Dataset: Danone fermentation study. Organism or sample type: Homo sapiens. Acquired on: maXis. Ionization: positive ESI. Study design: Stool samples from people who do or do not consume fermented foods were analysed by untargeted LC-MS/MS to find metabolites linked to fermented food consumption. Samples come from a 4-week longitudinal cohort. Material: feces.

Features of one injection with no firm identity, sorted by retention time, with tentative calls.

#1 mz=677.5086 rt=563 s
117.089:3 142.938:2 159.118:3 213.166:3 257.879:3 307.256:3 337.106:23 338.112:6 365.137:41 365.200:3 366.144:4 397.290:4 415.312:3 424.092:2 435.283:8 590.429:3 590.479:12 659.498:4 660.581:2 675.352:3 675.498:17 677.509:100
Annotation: Best ion formula, uncertain: C37H70N2NaO7+. A better scan would help confirm this.

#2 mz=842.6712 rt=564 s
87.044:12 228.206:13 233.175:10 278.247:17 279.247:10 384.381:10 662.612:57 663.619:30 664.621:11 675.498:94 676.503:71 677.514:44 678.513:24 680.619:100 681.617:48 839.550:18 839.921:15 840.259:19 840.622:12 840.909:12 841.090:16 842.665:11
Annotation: Ion C48H92NO10+, likely [M+H]+ of C48H91NO10; structure open. Estimated probability 0.83.
Peaks: 87.044 C4H7O2+; 233.175 C12H25O4+; 278.247 C18H32NO+; 662.612 C42H80NO4+; 676.503 C36H70NO10+; 678.513 C36H72NO10+; 680.619 C42H82NO5+; 681.617 C46H81O3+; 842.665 precursor

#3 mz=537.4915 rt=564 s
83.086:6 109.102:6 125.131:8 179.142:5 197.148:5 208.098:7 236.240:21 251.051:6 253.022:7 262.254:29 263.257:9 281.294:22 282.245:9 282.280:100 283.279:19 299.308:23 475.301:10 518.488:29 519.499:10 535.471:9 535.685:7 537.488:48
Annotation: Best ion formula, uncertain: C34H65O4+. Another ion of the same compound would help confirm this. Much of the strong signal is not assigned to this ion.

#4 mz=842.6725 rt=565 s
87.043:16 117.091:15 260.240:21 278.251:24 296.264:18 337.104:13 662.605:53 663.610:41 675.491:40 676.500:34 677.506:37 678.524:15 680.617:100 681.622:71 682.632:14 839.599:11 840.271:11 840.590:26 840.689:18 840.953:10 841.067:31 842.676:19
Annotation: Probably HexCer 42:2;O4, C48H91NO10, as [M+H]+. Estimated probability 0.75.
Peaks: 117.091 C6H13O2+; 662.605 C42H80NO4+; 663.610 C46H79O2+; 676.500 C36H70NO10+; 680.617 C42H82NO5+; 681.622 C46H81O3+; 682.632 C42H84NO5+; 842.676 precursor

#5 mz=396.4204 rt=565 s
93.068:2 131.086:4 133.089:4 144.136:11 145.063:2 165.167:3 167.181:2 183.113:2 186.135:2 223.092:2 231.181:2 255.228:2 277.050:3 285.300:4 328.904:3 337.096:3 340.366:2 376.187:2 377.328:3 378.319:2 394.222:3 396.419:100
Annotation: Best ion formula, uncertain: C26H54NO+. A better scan would help confirm this.

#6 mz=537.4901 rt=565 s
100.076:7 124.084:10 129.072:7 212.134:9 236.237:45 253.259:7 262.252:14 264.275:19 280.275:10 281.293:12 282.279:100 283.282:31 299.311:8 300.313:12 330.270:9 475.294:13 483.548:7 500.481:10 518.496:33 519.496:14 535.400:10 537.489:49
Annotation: Best ion formula, uncertain: C34H65O4+. Another ion of the same compound would help confirm this. Much of the strong signal is not assigned to this ion.

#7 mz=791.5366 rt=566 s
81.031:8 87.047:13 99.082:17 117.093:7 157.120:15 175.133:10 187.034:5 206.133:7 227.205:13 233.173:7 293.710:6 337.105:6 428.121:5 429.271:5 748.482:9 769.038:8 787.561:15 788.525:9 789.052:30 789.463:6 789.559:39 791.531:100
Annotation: Not annotated.

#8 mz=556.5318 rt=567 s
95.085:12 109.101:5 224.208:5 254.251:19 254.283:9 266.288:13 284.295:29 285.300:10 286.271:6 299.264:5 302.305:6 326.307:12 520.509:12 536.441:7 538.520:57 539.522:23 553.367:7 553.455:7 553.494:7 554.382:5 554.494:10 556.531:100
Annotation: Ion C34H70NO4+, likely [M+H]+ of C34H69NO4; structure open. A better scan would help confirm this. Estimated probability 0.88.
Peaks: 95.085 C7H11+; 109.101 C8H13+; 254.283 C17H36N+; 284.295 C18H38NO+; 302.305 C18H40NO2+; 326.307 C20H40NO2+; 520.509 C34H66NO2+ loss of 2 H2O; 538.520 C34H68NO3+ loss of H2O; 556.531 precursor
